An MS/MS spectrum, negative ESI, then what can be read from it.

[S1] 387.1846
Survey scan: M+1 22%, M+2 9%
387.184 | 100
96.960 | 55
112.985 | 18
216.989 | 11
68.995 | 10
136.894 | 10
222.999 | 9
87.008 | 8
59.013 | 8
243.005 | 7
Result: Unknown. It comes off at 8.4 min. Collision energy 35.

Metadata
Source: Homo sapiens
Instrument: Thermo Orbitrap Fusion Lumos Tribrid
Study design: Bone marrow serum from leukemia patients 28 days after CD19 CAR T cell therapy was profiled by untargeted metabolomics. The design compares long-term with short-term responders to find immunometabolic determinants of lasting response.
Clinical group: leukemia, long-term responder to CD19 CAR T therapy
Time: day 28 after CAR T infusion
Material: bone marrow serum
Method: reversed-phase negative
Treatment: CD19 CAR T cell therapy
Dataset: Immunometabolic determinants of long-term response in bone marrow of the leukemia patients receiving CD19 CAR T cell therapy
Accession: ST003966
